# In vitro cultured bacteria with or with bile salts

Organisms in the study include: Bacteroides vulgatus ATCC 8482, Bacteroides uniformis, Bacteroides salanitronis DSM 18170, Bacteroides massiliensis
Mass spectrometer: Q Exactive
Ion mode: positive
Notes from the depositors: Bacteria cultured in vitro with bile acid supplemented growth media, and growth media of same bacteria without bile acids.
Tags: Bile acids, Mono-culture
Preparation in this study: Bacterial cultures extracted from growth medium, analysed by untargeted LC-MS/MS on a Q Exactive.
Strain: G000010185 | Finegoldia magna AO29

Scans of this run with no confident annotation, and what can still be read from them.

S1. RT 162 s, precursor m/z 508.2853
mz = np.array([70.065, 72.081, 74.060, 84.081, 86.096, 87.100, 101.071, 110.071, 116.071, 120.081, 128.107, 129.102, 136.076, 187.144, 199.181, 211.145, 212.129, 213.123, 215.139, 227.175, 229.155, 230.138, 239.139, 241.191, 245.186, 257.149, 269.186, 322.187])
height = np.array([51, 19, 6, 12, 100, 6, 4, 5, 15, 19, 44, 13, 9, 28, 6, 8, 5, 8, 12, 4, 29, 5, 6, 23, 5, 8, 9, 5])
ion = ["C4H8N+", "C4H10N+", "C3H8NO+", "C5H10N+", "C5H12N+", "", "C4H9N2O+", "C5H8N3+", "C5H10NO2+", "C8H10N+", "C7H14NO+", "C6H13N2O+", "C8H10NO+", "C9H19N2O2+", "C11H23N2O+", "C11H19N2O2+", "C11H18NO3+", "C10H17N2O3+", "C10H19N2O3+", "C12H23N2O2+", "C11H21N2O3+", "C11H20NO4+", "C12H19N2O3+", "C13H25N2O2+", "C12H25N2O3+", "C12H21N2O4+", "C14H25N2O3+", "C14H28NO7+"]
Interpretation: Ion formula probably C22H42N3O10+. Another ion of the same compound would help confirm this. Confidence 0.58.

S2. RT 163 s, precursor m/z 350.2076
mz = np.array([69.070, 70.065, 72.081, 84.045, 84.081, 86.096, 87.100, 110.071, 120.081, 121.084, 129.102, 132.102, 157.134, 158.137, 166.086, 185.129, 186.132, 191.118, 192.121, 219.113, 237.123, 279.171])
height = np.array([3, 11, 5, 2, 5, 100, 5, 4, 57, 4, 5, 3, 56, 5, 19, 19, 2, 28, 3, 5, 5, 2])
ion = ["", "C4H8N+", "C4H10N+", "", "C5H10N+", "C5H12N+", "", "", "C8H10N+", "", "C6H13N2O+", "", "C8H17N2O+", "", "C9H12NO2+", "C9H17N2O2+", "", "C11H15N2O+", "", "C12H15N2O2+", "C12H17N2O3+", ""]
Interpretation: Tentatively Ala-Phe-Ile, CCC(C)C(NC(=O)C(Cc1ccccc1)NC(=O)C(C)N)C(=O)O or a related isomer (C18H27N3O4, [M+H]+). Confidence 0.51.
Structure candidates for C18H27N3O4 [M+H]+, most likely first: Ala-Phe-Leu, CC(C)CC(NC(=O)C(Cc1ccccc1)NC(=O)C(C)N)C(=O)O 0.16 | Ala-Phe-Ile, CCC(C)C(NC(=O)C(Cc1ccccc1)NC(=O)C(C)N)C(=O)O 0.12 | other 0.72

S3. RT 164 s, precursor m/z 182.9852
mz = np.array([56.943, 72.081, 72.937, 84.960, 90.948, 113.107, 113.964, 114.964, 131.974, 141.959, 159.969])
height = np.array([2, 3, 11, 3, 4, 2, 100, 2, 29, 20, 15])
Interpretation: Likely inorganic or metal-containing ion. Confidence 0.80.

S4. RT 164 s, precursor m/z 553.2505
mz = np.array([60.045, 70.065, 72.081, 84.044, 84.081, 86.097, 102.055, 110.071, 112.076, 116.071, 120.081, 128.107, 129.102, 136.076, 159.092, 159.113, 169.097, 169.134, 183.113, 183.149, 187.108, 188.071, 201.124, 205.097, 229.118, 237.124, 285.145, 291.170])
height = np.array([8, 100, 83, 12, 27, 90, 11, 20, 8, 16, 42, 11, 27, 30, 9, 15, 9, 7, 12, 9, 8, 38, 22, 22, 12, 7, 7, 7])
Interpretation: Fragments with one fitting formula: 169.134 C9H17N2O+, 169.097 C8H13N2O2+, 159.113 C7H15N2O2+, 159.092 C10H11N2+, 136.076 C8H10NO+, 129.102 C6H13N2O+, 128.107 C7H14NO+, 120.081 C8H10N+, 116.071 C5H10NO2+, 112.076 C6H10NO+, 110.071 C5H8N3+, 102.055 C4H8NO2+, 86.097 C5H12N+, 84.081 C5H10N+, 84.044 C4H6NO+, 72.081 C4H10N+, 70.065 C4H8N+, 60.045 C2H6NO+. Formula candidates: C25H37N4O10+ 0.30.

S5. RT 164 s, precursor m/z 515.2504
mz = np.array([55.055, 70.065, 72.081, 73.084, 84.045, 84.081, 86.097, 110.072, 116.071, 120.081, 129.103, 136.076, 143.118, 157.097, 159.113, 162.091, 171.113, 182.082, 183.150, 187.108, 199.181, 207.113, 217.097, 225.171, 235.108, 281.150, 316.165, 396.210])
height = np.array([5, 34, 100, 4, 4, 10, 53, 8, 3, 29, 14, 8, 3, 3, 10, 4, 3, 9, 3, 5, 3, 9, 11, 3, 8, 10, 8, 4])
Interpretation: Fragments with one fitting formula: 159.113 C7H15N2O2+, 136.076 C8H10NO+, 129.103 C6H13N2O+, 120.081 C8H10N+, 110.072 C5H8N3+, 86.097 C5H12N+, 84.081 C5H10N+, 72.081 C4H10N+, 70.065 C4H8N+. Formula candidates: C26H35N4O7+ 0.32.

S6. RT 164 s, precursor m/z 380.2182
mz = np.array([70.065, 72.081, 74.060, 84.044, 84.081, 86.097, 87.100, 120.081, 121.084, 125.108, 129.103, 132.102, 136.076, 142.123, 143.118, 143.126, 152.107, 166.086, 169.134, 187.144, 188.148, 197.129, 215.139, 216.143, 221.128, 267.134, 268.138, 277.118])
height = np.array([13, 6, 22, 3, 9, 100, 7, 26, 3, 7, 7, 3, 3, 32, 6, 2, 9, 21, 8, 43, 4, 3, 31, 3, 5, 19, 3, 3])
ion = ["C4H8N+", "C4H10N+", "C3H8NO+", "", "C5H10N+", "C5H12N+", "", "C8H10N+", "", "C7H13N2+", "C6H13N2O+", "", "", "C8H16NO+", "C7H15N2O+", "", "C9H14NO+", "C9H12NO2+", "C9H17N2O+", "C9H19N2O2+", "", "", "C10H19N2O3+", "", "C12H17N2O2+", "C13H19N2O4+", "", ""]
Interpretation: Tentatively Ile-Thr-Phe, CCC(C)C(N)C(=O)NC(C(=O)NC(Cc1ccccc1)C(=O)O)C(C)O or a related isomer (C19H29N3O5, [M+H]+). Likely class: Polypeptides. Confidence 0.56.
Structure candidates for C19H29N3O5 [M+H]+, most likely first: Ile-Thr-Phe, CCC(C)C(N)C(=O)NC(C(=O)NC(Cc1ccccc1)C(=O)O)C(C)O 0.56 | Leu-Thr-Phe, CC(C)CC(N)C(=O)NC(C(=O)NC(Cc1ccccc1)C(=O)O)C(C)O 0.08 | other 0.36

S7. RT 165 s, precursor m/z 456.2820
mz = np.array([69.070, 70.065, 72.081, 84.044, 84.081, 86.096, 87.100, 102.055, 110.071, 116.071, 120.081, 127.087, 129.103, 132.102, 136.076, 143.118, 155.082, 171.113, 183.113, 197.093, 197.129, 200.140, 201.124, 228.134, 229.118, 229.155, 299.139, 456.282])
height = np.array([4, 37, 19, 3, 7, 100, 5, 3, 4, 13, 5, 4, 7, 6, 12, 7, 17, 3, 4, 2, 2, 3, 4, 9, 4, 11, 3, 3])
ion = ["C5H9+", "C4H8N+", "C4H10N+", "", "C5H10N+", "C5H12N+", "", "", "", "C5H10NO2+", "C8H10N+", "", "C6H13N2O+", "C6H14NO2+", "C8H10NO+", "C7H15N2O+", "C7H11N2O2+", "", "C9H15N2O2+", "", "", "", "", "C10H18N3O3+", "", "C11H21N2O3+", "", "precursor"]
Interpretation: Likely formula C21H37N5O6 ([M+H]+, ion C21H38N5O6+). Confidence 0.81.

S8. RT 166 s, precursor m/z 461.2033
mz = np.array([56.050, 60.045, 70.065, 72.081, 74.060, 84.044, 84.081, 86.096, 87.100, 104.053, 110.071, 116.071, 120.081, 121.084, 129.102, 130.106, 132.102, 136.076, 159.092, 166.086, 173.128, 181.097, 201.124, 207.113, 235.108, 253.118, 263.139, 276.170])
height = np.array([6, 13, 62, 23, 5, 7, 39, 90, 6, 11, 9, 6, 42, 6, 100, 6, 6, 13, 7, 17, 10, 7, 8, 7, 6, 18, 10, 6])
ion = ["C3H6N+", "C2H6NO+", "C4H8N+", "C4H10N+", "C3H8NO+", "C4H6NO+", "C5H10N+", "C5H12N+", "", "", "C5H8N3+", "C5H10NO2+", "C8H10N+", "", "C6H13N2O+", "", "C6H14NO2+", "C8H10NO+", "C10H11N2+", "C9H12NO2+", "C8H17N2O2+", "C9H13N2O2+", "C9H17N2O3+", "C11H15N2O2+", "C12H15N2O3+", "C12H17N2O4+", "C14H19N2O3+", "C15H22N3O2+"]
Interpretation: Likely formula C22H28N4O7 ([M+H]+, ion C22H29N4O7+). Confidence 0.77.

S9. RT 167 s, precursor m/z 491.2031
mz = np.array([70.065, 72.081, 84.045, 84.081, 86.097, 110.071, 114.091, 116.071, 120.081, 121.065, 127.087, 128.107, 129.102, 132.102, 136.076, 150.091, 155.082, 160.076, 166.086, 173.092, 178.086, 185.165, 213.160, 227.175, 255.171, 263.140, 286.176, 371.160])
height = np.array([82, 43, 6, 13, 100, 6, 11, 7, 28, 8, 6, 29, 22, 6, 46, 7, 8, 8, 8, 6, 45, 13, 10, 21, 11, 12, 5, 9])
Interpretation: Fragments with one fitting formula: 173.092 C7H13N2O3+, 155.082 C7H11N2O2+, 150.091 C9H12NO+, 136.076 C8H10NO+, 132.102 C6H14NO2+, 129.102 C6H13N2O+, 128.107 C7H14NO+, 127.087 C6H11N2O+, 121.065 C8H9O+, 120.081 C8H10N+, 116.071 C5H10NO2+, 114.091 C6H12NO+, 110.071 C5H8N3+, 86.097 C5H12N+, 84.081 C5H10N+, 84.045 C4H6NO+, 72.081 C4H10N+, 70.065 C4H8N+. Formula candidates: C24H31N2O9+ 0.27; C25H35N2O4S2+ 0.15.

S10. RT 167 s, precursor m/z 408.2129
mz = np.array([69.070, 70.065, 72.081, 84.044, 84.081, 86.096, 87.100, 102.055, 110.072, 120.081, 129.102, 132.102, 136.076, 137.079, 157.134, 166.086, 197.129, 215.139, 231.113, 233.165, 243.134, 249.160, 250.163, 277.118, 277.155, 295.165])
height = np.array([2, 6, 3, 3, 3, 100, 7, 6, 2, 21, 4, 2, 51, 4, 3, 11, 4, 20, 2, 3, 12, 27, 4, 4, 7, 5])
ion = ["", "C4H8N+", "", "", "", "C5H12N+", "", "C4H8NO2+", "", "C8H10N+", "", "", "C8H10NO+", "", "", "C9H12NO2+", "", "C10H19N2O3+", "", "", "C11H19N2O4+", "C14H21N2O2+", "", "C14H17N2O4+", "C15H21N2O3+", "C15H23N2O4+"]
Interpretation: Tentatively Glu-Ile-Phe, CCC(C)C(NC(=O)C(N)CCC(=O)O)C(=O)NC(Cc1ccccc1)C(=O)O or a related isomer (C20H29N3O6, [M+H]+). Likely class: Polypeptides. Confidence 0.52.
Structure candidates for C20H29N3O6 [M+H]+, most likely first: Glu-Phe-Ile, CCC(C)C(NC(=O)C(Cc1ccccc1)NC(=O)C(N)CCC(=O)O)C(=O)O 0.10 | Glu-Ile-Phe, CCC(C)C(NC(=O)C(N)CCC(=O)O)C(=O)NC(Cc1ccccc1)C(=O)O 0.07 | other 0.83

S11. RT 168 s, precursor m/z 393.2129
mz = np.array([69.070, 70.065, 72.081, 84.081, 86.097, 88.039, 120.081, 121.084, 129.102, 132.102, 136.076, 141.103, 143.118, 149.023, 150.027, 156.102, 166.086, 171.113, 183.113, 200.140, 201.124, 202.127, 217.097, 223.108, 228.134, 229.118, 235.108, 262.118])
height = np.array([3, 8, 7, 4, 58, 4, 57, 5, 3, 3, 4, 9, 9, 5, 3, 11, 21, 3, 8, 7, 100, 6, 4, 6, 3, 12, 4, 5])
ion = ["", "C4H8N+", "C4H10N+", "", "C5H12N+", "", "C8H10N+", "", "", "", "C8H10NO+", "C7H13N2O+", "C7H15N2O+", "C8H5O3+", "", "C8H14NO2+", "C9H12NO2+", "", "C9H15N2O2+", "C9H18N3O2+", "C9H17N2O3+", "", "C12H13N2O2+", "C11H15N2O3+", "", "C10H17N2O4+", "", "C13H16N3O3+"]
Interpretation: Tentatively Asn-Ile-Phe, CCC(C)C(NC(=O)C(N)CC(N)=O)C(=O)NC(Cc1ccccc1)C(=O)O or a related isomer (C19H28N4O5, [M+H]+). Likely class: Polypeptides. Confidence 0.51.

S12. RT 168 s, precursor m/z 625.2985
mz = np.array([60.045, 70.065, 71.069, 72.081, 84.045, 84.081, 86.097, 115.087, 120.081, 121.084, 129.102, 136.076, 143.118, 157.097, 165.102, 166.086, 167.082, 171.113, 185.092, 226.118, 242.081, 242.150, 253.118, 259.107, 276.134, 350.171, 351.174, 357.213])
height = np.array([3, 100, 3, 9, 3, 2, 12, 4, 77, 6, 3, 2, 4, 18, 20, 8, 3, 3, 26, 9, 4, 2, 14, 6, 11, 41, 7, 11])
ion = ["", "C4H8N+", "", "C4H10N+", "", "", "C5H12N+", "", "C8H10N+", "", "", "", "C7H15N2O+", "C7H13N2O2+", "C9H13N2O+", "C9H12NO2+", "", "", "C8H13N2O3+", "C10H16N3O3+", "", "", "C12H17N2O4+", "C14H15N2O3+", "C14H18N3O3+", "C17H24N3O5+", "", "C16H29N4O5+"]
Interpretation: Tentatively NC(=O)CCC(NC(=O)C(N)Cc1ccccc1)C(=O)N1CCCC1C(=O)NC(CO)C(=O)NC(Cc1ccccc1)C(=O)O or a related isomer (C31H40N6O8, [M+H]+). Likely class: Carboxylic acids and derivatives. Confidence 0.60.
Structure candidates for C31H40N6O8 [M+H]+, most likely first: NC(=O)CCC(NC(=O)C(N)Cc1ccccc1)C(=O)N1CCCC1C(=O)NC(CO)C(=O)NC(Cc1ccccc1)C(=O)O 0.60 | other 0.40

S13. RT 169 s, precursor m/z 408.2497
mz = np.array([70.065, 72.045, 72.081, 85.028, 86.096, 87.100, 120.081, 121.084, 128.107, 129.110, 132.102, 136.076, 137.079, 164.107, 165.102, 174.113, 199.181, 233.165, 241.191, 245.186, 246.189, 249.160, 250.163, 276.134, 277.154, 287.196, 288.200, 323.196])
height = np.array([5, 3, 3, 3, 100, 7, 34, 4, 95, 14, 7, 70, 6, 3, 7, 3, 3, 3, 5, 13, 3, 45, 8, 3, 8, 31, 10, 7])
ion = ["C4H8N+", "", "", "", "C5H12N+", "", "C8H10N+", "", "C7H14NO+", "", "C6H14NO2+", "C8H10NO+", "", "", "C9H13N2O+", "", "", "", "C13H25N2O2+", "C12H25N2O3+", "", "C14H21N2O2+", "", "", "C15H21N2O3+", "C14H27N2O4+", "", "C17H27N2O4+ (C4H7NO lost)"]
Interpretation: Tentatively Tyr-Leu-Ile, CCC(C)C(NC(=O)C(CC(C)C)NC(=O)C(N)Cc1ccc(O)cc1)C(=O)O or a related isomer (C21H33N3O5, [M+H]+). Confidence 0.51.

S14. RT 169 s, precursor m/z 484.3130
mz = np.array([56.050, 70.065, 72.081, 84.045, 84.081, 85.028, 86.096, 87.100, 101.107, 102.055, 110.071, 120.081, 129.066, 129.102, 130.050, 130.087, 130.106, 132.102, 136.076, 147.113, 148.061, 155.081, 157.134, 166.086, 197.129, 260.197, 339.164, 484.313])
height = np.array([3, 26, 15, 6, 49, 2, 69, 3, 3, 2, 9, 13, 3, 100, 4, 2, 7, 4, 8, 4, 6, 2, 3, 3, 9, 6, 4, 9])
ion = ["", "C4H8N+", "C4H10N+", "C4H6NO+", "C5H10N+", "", "C5H12N+", "", "", "", "C5H8N3+", "C8H10N+", "", "C6H13N2O+", "C5H8NO3+", "", "", "C6H14NO2+", "C8H10NO+", "C6H15N2O2+", "C5H10NO4+", "", "", "", "C10H17N2O2+", "C12H26N3O3+", "", "precursor"]
Interpretation: Likely formula C23H41N5O6 ([M+H]+, ion C23H42N5O6+). Confidence 0.85.

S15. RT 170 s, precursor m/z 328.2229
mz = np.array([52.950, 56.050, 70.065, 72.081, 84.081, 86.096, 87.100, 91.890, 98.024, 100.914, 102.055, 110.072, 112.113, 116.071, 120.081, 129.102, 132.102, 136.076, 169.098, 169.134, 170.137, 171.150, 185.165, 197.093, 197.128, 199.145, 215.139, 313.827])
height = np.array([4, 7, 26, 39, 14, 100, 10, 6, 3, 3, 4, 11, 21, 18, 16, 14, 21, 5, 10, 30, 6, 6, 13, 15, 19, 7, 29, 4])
ion = ["", "C3H6N+", "C4H8N+", "C4H10N+", "C5H10N+", "C5H12N+", "", "", "", "", "", "C5H8N3+", "C7H14N+", "C5H10NO2+", "C8H10N+", "C6H13N2O+", "C6H14NO2+", "C8H10NO+", "C8H13N2O2+", "C9H17N2O+", "", "C9H19N2O+", "C10H21N2O+", "C9H13N2O3+", "C10H17N2O2+", "C10H19N2O2+", "C10H19N2O3+", ""]
Interpretation: Likely formula C16H29N3O4 ([M+H]+, ion C16H30N3O4+). Likely class: Carboxylic acids and derivatives. Confidence 0.82.

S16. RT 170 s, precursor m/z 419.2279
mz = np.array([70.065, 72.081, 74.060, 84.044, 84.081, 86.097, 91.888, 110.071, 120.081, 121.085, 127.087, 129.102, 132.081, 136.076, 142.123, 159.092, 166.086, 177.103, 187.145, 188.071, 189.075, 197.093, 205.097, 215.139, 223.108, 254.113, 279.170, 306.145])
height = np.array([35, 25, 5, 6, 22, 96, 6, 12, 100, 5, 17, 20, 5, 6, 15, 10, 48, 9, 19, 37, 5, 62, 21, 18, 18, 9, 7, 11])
ion = ["C4H8N+", "C4H10N+", "C3H8NO+", "C4H6NO+", "C5H10N+", "C5H12N+", "", "C5H8N3+", "C8H10N+", "", "C6H11N2O+", "C6H13N2O+", "C9H10N+", "C8H10NO+", "C8H16NO+", "C10H11N2+", "C9H12NO2+", "C10H13N2O+", "C9H19N2O2+", "C11H10NO2+", "", "C9H13N2O3+", "C11H13N2O2+", "C10H19N2O3+", "C11H15N2O3+", "C11H16N3O4+", "C15H23N2O3+", "C15H20N3O4+"]
Interpretation: Tentatively CCC(C)C(N)C(=O)NC(C(=O)NC(Cc1c[nH]c2ccccc12)C(=O)O)C(C)O or a related isomer (C21H30N4O5, [M+H]+). Likely class: Polypeptides. Confidence 0.52.
Structure candidates for C21H30N4O5 [M+H]+, most likely first: CCC(C)C(N)C(=O)NC(C(=O)NC(Cc1c[nH]c2ccccc12)C(=O)O)C(C)O 0.34 | CCC(C)C(NC(=O)C(N)C(C)O)C(=O)NC(Cc1c[nH]c2ccccc12)C(=O)O 0.03 | other 0.63

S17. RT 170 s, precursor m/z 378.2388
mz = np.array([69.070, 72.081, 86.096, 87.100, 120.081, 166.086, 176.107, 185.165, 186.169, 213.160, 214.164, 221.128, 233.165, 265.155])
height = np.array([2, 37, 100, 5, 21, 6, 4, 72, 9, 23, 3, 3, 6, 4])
ion = ["", "C4H10N+", "C5H12N+", "", "C8H10N+", "C9H12NO2+", "", "C10H21N2O+", "", "C11H21N2O2+", "", "", "C14H21N2O+", "C14H21N2O3+"]
Interpretation: Tentatively Val-Ile-Phe, CCC(C)C(NC(=O)C(N)C(C)C)C(=O)NC(Cc1ccccc1)C(=O)O or a related isomer (C20H31N3O4, [M+H]+). Likely class: Polypeptides. Confidence 0.52.
Structure candidates for C20H31N3O4 [M+H]+, most likely first: Val-Leu-Phe, CC(C)CC(NC(=O)C(N)C(C)C)C(=O)NC(Cc1ccccc1)C(=O)O 0.19 | Val-Ile-Phe, CCC(C)C(NC(=O)C(N)C(C)C)C(=O)NC(Cc1ccccc1)C(=O)O 0.08 | other 0.73

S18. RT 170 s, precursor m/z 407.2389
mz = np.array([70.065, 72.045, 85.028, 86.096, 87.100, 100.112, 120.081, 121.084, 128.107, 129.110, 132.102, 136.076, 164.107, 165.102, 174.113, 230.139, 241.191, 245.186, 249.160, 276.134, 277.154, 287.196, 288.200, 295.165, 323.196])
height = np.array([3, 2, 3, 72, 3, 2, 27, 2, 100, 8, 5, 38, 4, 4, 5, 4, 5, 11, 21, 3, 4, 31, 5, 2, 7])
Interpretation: Losses from the precursor: C6H10O5 to 245.186. Formula candidates: C18H35N2O8+ 0.57. Assuming C18H35N2O8+: main product ions: 323.196 C17H27N2O4+, 287.196 C14H27N2O4+, 245.186 C12H25N2O3+, 241.191 C13H25N2O2+, 174.113 C8H16NO3+, 165.102 C9H13N2O+, 136.076 C8H10NO+, 132.102 C6H14NO2+, 128.107 C7H14NO+, 120.081 C8H10N+, 86.096 C5H12N+.

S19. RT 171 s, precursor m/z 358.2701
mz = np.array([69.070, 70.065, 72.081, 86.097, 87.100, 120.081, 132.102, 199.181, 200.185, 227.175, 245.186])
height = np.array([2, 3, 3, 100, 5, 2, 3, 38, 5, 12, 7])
ion = ["", "", "", "C5H12N+", "", "", "", "C11H23N2O+", "", "C12H23N2O2+", "C12H25N2O3+"]
Interpretation: Likely formula C18H35N3O4 ([M+H]+, ion C18H36N3O4+). Confidence 0.99.
Structure candidates for C18H35N3O4 [M+H]+, most likely first: Leu-leu-leu, CC(C)CC(N)C(=O)NC(CC(C)C)C(=O)NC(CC(C)C)C(=O)O 0.15 | Ile-Ile-Ile, CCC(C)C(N)C(=O)NC(C(=O)NC(C(=O)O)C(C)CC)C(C)CC 0.04 | other 0.81
